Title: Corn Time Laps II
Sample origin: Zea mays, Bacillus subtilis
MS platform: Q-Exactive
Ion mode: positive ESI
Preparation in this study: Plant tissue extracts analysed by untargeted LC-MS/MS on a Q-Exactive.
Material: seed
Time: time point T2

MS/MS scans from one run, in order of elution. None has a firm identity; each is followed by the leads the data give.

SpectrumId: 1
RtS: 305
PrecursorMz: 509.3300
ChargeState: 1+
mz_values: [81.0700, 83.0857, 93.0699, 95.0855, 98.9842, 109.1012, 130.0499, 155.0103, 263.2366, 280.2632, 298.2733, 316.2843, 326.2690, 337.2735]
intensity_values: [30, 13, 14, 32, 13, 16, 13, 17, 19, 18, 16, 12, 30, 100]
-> By mass alone: 130.0499 C5H8NO3+, 109.1012 C8H13+, 95.0855 C7H11+, 93.0699 C7H9+, 83.0857 C6H11+, 81.0700 C6H9+. No confident formula. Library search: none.

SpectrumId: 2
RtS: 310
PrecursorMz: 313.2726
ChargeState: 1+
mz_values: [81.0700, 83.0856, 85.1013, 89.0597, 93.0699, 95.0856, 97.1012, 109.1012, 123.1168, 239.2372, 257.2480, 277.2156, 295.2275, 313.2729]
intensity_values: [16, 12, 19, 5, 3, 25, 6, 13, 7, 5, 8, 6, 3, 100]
assignment: ["C6H9+", "C6H11+", "C6H13+", null, "C7H9+", "C7H11+", "C7H13+", "C8H13+", "C9H15+ (loss of C10H22O3)", "C16H31O+ (loss of C3H6O2)", "C16H33O2+ (loss of C3H4O)", null, null, "precursor"]
-> A weak lead: MG 16:0, C19H38O4, [M+H-H2O]+. Confidence 0.53.

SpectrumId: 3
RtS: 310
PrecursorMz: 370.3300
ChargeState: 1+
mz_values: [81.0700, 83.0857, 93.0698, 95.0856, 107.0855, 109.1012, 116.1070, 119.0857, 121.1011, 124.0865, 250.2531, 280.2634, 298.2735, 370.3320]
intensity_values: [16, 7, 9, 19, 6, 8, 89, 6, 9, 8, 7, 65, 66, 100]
assignment: ["C6H9+", "C6H11+", "C7H9+", "C7H11+", "C8H11+", "C8H13+", "C6H14NO+", "C9H11+", "C9H13+", null, "C17H32N+ (loss of C5H12O3)", "C18H34NO+ (loss of C4H10O2)", "C18H36NO2+ (loss of C4H8O)", "precursor"]
-> A weak lead: Cer 22:1;O2, C22H43NO3, [M+H]+. Confidence 0.62.

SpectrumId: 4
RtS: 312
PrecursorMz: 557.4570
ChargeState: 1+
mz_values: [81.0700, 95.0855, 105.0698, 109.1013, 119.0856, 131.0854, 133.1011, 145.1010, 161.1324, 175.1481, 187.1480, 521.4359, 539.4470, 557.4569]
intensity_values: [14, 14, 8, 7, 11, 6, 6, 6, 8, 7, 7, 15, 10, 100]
assignment: ["C6H9+", "C7H11+", "C8H9+", "C8H13+", "C9H11+", "C10H11+", "C10H13+", "C11H13+", "C12H17+", "C13H19+", "C14H19+", "C36H57O2+ (loss of 2 H2O)", "C36H59O3+ (loss of H2O)", "precursor"]
-> Best ion formula, uncertain: C36H61O4+. Confidence 0.70.

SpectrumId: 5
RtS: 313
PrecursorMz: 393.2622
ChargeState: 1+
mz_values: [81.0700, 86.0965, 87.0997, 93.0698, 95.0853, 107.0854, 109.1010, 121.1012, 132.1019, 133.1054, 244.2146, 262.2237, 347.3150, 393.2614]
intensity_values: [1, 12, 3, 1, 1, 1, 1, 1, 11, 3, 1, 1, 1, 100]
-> By mass alone: 121.1012 C9H13+, 109.1010 C8H13+, 95.0853 C7H11+, 93.0698 C7H9+, 86.0965 C5H12N+, 81.0700 C6H9+. No confident formula. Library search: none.

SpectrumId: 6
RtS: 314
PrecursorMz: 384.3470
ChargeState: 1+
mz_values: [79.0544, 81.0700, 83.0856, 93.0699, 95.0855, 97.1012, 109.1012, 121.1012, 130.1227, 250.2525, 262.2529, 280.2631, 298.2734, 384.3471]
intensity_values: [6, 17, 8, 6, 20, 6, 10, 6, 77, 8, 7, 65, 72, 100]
assignment: ["C6H7+", "C6H9+", "C6H11+", "C7H9+", "C7H11+", "C7H13+", "C8H13+", "C9H13+", "C7H16NO+", "C17H32N+ (loss of C6H14O3)", null, "C18H34NO+ (loss of C5H12O2)", "C18H36NO2+ (loss of C5H10O)", "precursor"]
-> A weak lead: Cer 23:1;O2, C23H45NO3, [M+H]+. Confidence 0.64.

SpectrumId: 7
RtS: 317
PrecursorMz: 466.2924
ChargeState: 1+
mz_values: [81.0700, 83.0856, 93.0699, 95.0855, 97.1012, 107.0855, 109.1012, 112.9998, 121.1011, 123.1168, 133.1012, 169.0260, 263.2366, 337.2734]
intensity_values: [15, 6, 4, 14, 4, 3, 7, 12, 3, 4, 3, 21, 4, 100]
assignment: ["C6H9+", "C6H11+", "C7H9+", "C7H11+", "C7H13+", null, "C8H13+", "CH6O4P+", null, null, null, "C4H10O5P+", "C18H31O+", "C21H37O3+ (loss of CH8NO4P)"]
-> Tentatively CCCCCC=CCC=CCCCCCCCC(=O)OCC(O)COP(=O)(O)OC or a related isomer (C22H41O7P, [M+NH4]+). Likely class: Glycerophospholipids. Confidence 0.52.
Possible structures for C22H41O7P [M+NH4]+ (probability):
  CCCCCC=CCC=CCCCCCCCC(=O)OCC(O)COP(=O)(O)OC (52%)
  CCCCCC=CCC=CCCCCCCCC(=O)OC(CO)COP(=O)(O)OC (in silico) (4%)
  none of these (44%)

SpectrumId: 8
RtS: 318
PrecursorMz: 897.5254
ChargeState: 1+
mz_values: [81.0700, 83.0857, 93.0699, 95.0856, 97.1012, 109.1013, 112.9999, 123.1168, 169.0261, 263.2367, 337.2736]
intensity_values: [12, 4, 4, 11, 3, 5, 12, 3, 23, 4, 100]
assignment: ["C6H9+", "C6H11+", null, "C7H11+", null, "C8H13+", "CH6O4P+", null, "C4H10O5P+", "C18H31O+", "C21H37O3+"]
-> C44H83O14P2+; most likely C22H41O7P as [2M+H]+. No structure assigned. Another ion of the same compound would help confirm this. Confidence 0.85.

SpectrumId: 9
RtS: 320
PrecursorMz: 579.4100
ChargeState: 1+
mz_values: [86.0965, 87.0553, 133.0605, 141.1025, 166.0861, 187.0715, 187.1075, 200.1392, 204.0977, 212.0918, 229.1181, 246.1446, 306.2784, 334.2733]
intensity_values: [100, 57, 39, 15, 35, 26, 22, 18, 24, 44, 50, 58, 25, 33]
assignment: ["C5H12N+", "C3H7N2O+", "C4H9N2O3+", "C7H13N2O+", "C9H12NO2+", "C7H11N2O4+", "C8H15N2O3+", "C9H18N3O2+", "C7H14N3O4+", "C10H14NO4+", "C10H17N2O4+", "C10H20N3O4+", "C20H36NO+", "C21H36NO2+"]
-> Best ion formula, uncertain: C31H55N4O6+. Another ion of the same compound would help confirm this. Confidence 0.81.

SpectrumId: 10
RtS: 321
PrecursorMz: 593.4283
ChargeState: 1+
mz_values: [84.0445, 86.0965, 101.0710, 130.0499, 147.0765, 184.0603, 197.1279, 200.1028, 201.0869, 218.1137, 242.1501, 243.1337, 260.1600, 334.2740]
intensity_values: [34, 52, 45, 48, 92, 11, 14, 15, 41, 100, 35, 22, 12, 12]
assignment: ["C4H6NO+", "C5H12N+", "C4H9N2O+", "C5H8NO3+", "C5H11N2O3+", "C8H10NO4+", "C10H17N2O2+", "C8H14N3O3+", "C8H13N2O4+", "C8H16N3O4+", "C11H20N3O3+", "C11H19N2O4+", "C11H22N3O4+", "C21H36NO2+"]
-> Best ion formula, uncertain: C32H57N4O6+. Confidence 0.58.

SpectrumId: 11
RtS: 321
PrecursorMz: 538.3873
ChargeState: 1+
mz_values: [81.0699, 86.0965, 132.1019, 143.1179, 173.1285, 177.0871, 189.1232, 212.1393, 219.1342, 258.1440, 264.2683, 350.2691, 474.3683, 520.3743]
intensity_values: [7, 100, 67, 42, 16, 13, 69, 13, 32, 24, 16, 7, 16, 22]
assignment: ["C6H9+", "C5H12N+", "C6H14NO2+", "C7H15N2O+", "C8H17N2O2+", "C6H13N2O4+", "C8H17N2O3+", "C10H18N3O2+", "C9H19N2O4+", "C11H20N3O4+", "C18H34N+", "C21H36NO3+ (loss of C8H16N2O3)", "C28H48N3O3+ (loss of CH2O2 + H2O)", "C29H50N3O5+ (loss of H2O)"]
-> C29H52N3O6+; most likely C29H51N3O6 as [M+H]+. No structure assigned. Confidence 0.82.

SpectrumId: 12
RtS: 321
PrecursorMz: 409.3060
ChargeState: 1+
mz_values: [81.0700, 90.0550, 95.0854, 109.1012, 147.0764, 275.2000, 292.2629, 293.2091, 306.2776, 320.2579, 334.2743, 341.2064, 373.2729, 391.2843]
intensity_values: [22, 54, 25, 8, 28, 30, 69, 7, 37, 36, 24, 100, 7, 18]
assignment: ["C6H9+", "C3H8NO2+", "C7H11+", "C8H13+", "C5H11N2O3+", "C18H27O2+ (loss of C5H14N2O2)", "C19H34NO+ (loss of C4H7NO3)", null, "C20H36NO+ (loss of C3H5NO3)", "C20H34NO2+ (loss of C3H7NO2)", "C21H36NO2+ (loss of C2H5NO2)", null, null, null]
-> C23H41N2O4+; most likely C23H40N2O4 as [M+H]+. No structure assigned. Likely class: Carboxylic acids and derivatives. Confidence 0.92.

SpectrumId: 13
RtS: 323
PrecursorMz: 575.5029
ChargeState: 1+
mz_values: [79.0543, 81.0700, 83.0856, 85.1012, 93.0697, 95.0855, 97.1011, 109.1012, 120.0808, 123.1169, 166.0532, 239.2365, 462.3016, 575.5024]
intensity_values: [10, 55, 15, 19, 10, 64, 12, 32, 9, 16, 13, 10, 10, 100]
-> Tentative formulas, best first: C37H67O4+ 0.57. Assuming C37H67O4+: peaks explained: 239.2365 C16H31O+, 123.1169 C9H15+, 109.1012 C8H13+, 97.1011 C7H13+, 95.0855 C7H11+, 93.0697 C7H9+, 85.1012 C6H13+, 83.0856 C6H11+, 81.0700 C6H9+, 79.0543 C6H7+. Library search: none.

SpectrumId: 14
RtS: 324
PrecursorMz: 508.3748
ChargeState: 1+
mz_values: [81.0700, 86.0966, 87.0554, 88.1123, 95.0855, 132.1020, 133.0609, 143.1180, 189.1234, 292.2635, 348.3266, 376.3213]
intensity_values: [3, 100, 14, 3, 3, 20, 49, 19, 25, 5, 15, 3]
assignment: [null, "C5H12N+", "C3H7N2O+", null, null, "C6H14NO2+", "C4H9N2O3+", "C7H15N2O+", "C8H17N2O3+", "C19H34NO+", "C23H42NO+ (loss of C5H8N2O4)", null]
-> C28H50N3O5+; most likely C28H49N3O5 as [M+H]+. No structure assigned. Likely class: Carboxylic acids and derivatives. Confidence 0.73.

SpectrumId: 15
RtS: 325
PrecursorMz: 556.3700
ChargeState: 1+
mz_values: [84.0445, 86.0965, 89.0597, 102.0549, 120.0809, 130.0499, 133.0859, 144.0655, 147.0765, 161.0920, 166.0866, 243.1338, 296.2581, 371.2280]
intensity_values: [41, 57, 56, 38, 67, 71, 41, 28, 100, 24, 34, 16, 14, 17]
assignment: ["C4H6NO+", "C5H12N+", null, "C4H8NO2+", "C8H10N+", "C5H8NO3+", null, "C6H10NO3+", "C5H11N2O3+", "C6H13N2O3+", "C9H12NO2+", "C11H19N2O4+", "C18H34NO2+", null]
-> Best ion formula, uncertain: C32H50N3O5+. Confidence 0.67.
Possible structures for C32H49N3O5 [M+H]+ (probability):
  CCCCCC=CCC=CCCCCCCCC(=O)NC(Cc1ccccc1)C(=O)NC(CCC(N)=O)C(=O)O (in silico) (9%)
  CCCCCC=CCC=CCCCCCCCC(=O)NC(CCC(N)=O)C(=O)NC(Cc1ccccc1)C(=O)O (in silico) (5%)
  none of these (86%)

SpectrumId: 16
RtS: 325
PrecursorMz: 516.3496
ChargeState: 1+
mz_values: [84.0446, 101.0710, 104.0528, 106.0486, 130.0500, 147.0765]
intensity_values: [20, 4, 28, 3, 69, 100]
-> Best ion formula, uncertain: C30H47N2O5+. Likely class: Carboxylic acids and derivatives. The selected precursor is its M+1 isotope peak. Confidence 0.88.

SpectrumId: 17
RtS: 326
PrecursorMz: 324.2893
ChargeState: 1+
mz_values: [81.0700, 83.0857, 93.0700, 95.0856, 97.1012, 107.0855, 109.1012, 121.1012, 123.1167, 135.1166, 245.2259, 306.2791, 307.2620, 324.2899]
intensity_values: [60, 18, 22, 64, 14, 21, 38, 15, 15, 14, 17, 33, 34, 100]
assignment: ["C6H9+", "C6H11+", "C7H9+", "C7H11+", "C7H13+", "C8H11+", "C8H13+", "C9H13+", "C9H15+", "C10H15+ (loss of C10H23NO2)", "C18H29+ (loss of C2H9NO2)", "C20H36NO+ (loss of H2O)", "C20H35O2+ (loss of NH3)", "precursor"]
-> C20H38NO2+; most likely C20H37NO2 as [M+H]+. No structure assigned. Confidence 0.97.

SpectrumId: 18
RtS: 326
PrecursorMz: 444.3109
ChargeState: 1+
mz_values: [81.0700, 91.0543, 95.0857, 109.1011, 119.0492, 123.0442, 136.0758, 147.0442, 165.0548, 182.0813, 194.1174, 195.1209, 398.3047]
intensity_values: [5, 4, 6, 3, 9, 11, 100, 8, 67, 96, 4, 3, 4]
assignment: ["C6H9+", "C7H7+", "C7H11+", null, "C8H7O+", "C7H7O2+", "C8H10NO+", "C9H7O2+", "C9H9O3+", "C9H12NO3+", "C11H16NO2+", null, "C26H40NO2+ (loss of CH2O2)"]
-> A weak lead: FA 18:2 amide of tyrosine, C27H41NO4, [M+H]+. Confidence 0.60.

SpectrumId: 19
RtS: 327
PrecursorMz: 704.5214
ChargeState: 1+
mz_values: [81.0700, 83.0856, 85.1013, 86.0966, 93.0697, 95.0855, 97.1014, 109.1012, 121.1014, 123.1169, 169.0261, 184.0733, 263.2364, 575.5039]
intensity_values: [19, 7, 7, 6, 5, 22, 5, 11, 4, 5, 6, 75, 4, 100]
assignment: ["C6H9+", "C6H11+", "C6H13+", null, "C7H9+", "C7H11+", "C7H13+", "C8H13+", "C9H13+", "C9H15+", "C4H10O5P+", "C5H15NO4P+", null, "C37H67O4+ (loss of CH8NO4P)"]
-> Best ion formula, uncertain: C38H75NO8P+. This scan alone may not settle the call. Confidence 0.79.

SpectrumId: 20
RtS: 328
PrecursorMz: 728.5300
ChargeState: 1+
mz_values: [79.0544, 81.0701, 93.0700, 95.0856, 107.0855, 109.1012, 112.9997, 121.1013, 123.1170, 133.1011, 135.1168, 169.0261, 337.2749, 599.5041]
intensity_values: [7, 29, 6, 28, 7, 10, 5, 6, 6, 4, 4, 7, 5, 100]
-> Tentative formulas, best first: C40H74NO10+ 0.58. Assuming C40H74NO10+: fragments: 599.5041 C39H67O4+, 337.2749 C21H37O3+, 135.1168 C10H15+, 133.1011 C10H13+, 123.1170 C9H15+, 121.1013 C9H13+, 109.1012 C8H13+, 107.0855 C8H11+, 95.0856 C7H11+, 93.0700 C7H9+, 81.0701 C6H9+, 79.0544 C6H7+. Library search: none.

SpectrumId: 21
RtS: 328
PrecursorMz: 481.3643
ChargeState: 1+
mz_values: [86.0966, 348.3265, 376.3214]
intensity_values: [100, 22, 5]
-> Tentative formulas, best first: C27H49N2O5+ 0.59. Top candidate: [M+H]+ of C27H48N2O5. Assuming C27H49N2O5+: assigned ions: 376.3214 C24H42NO2+, 348.3265 C23H42NO+, 86.0966 C5H12N+. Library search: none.

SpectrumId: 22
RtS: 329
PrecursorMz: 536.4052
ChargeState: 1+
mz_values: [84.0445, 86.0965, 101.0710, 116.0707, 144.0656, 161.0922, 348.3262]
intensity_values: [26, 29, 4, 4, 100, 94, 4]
assignment: ["C4H6NO+", "C5H12N+", "C4H9N2O+", null, "C6H10NO3+", "C6H13N2O3+", null]
-> C30H54N3O5+; most likely C30H53N3O5 as [M+H]+. No structure assigned. Likely class: Carboxylic acids and derivatives. Confidence 0.76.

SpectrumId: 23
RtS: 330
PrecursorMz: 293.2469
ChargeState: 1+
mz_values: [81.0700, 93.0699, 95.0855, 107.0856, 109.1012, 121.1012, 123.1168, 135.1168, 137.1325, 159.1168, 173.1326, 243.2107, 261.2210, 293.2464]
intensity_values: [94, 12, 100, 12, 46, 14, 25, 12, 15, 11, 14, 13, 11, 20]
assignment: ["C6H9+", "C7H9+", "C7H11+ (loss of C12H22O2)", "C8H11+ (loss of C11H22O2)", "C8H13+ (loss of C11H20O2)", "C9H13+ (loss of C10H20O2)", "C9H15+ (loss of C10H18O2)", "C10H15+ (loss of C9H18O2)", "C10H17+ (loss of C9H16O2)", "C12H15+ (loss of C7H18O2)", null, "C18H27+ (loss of CH6O2)", "C18H29O+ (loss of CH4O)", "precursor"]
-> A weak lead: FA 18:3 methyl ester, C19H32O2, [M+H]+. Confidence 0.54.

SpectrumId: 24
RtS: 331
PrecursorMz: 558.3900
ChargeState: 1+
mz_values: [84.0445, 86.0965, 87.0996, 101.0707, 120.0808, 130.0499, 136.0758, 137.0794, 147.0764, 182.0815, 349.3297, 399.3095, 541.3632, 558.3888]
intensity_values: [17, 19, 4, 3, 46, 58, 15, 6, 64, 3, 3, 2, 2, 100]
assignment: ["C4H6NO+", "C5H12N+", null, "C4H9N2O+", "C8H10N+", "C5H8NO3+", "C8H10NO+", null, "C5H11N2O3+", "C9H12NO3+", null, null, null, "precursor"]
-> C32H52N3O5+; most likely C32H51N3O5 as [M+H]+. No structure assigned. Likely class: Carboxylic acids and derivatives. Confidence 0.76.
Possible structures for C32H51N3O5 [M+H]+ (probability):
  CCCCCCCCC=CCCCCCCCC(=O)NC(Cc1ccccc1)C(=O)NC(CCC(N)=O)C(=O)O (in silico) (9%)
  CCCCCCCCC=CCCCCCCCC(=O)NC(CCC(N)=O)C(=O)NC(Cc1ccccc1)C(=O)O (in silico) (6%)
  none of these (85%)

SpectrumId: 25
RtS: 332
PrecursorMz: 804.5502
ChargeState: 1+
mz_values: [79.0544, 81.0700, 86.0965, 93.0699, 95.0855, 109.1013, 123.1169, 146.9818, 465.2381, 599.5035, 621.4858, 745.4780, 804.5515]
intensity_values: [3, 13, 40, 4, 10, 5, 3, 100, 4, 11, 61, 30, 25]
assignment: [null, "C6H9+", "C5H12N+", null, "C7H11+", "C8H13+", null, "C2H5NaO4P+", null, null, null, "C41H71NaO8P+ (loss of C3H9N)", "precursor"]
-> A weak lead: PC 36:4, C44H80NO8P, [M+Na]+. Confidence 0.60.

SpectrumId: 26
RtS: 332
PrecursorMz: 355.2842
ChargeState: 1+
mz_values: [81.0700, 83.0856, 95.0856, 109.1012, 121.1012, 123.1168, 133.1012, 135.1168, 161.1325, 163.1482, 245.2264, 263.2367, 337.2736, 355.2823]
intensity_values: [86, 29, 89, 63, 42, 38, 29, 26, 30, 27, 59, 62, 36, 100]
assignment: ["C6H9+", "C6H11+", "C7H11+", "C8H13+", "C9H13+", "C9H15+", "C10H13+", "C10H15+", "C12H17+ (loss of C9H22O4)", "C12H19+ (loss of C9H20O4)", "C18H29+ (loss of C3H10O4)", "C18H31O+ (loss of C3H8O3)", "C21H37O3+ (loss of H2O)", "precursor"]
-> C21H39O4+; most likely C21H38O4 as [M+H]+. No structure assigned. Confidence 0.96.

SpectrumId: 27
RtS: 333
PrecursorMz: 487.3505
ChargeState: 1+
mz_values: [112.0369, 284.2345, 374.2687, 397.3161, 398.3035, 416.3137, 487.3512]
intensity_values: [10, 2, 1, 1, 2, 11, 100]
assignment: ["C3H7NNaO2+", "C18H31NNa+", null, null, null, null, "precursor"]
-> Best ion formula, uncertain: C27H48N2NaO4+. Confidence 0.66.
Possible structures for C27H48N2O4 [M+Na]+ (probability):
  CCCCCC=CCC=CCCCCCCCC(=O)NC(C(=O)NC(C)C(=O)O)C(C)CC (in silico) (13%)
  none of these (87%)

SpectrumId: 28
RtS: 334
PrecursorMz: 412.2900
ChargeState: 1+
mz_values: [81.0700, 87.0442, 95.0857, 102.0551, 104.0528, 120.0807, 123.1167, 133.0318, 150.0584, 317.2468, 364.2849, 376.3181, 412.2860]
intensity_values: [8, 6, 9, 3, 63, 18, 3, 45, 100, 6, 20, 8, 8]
assignment: ["C6H9+", "C4H7O2+", "C7H11+", null, "C4H10NS+", "C8H10N+", null, "C5H9O2S+", "C5H12NO2S+", "C21H33O2+ (loss of C2H9NOS)", "C22H38NO3+ (loss of CH4S)", null, "precursor"]
-> A weak lead: FA 18:2 amide of methionine, C23H41NO3S, [M+H]+. Confidence 0.58.

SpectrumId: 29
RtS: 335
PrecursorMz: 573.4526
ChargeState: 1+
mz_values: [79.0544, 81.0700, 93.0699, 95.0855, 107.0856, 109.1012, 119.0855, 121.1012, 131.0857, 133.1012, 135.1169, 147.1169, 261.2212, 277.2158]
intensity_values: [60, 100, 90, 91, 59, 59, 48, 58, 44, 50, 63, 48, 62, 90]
assignment: ["C6H7+", "C6H9+", "C7H9+", "C7H11+", "C8H11+", "C8H13+", "C9H11+", "C9H13+", "C10H11+", "C10H13+", "C10H15+", "C11H15+", "C18H29O+", "C18H29O2+"]
-> Best ion formula, uncertain: C36H61O5+. This scan alone may not settle the call. Confidence 0.82.
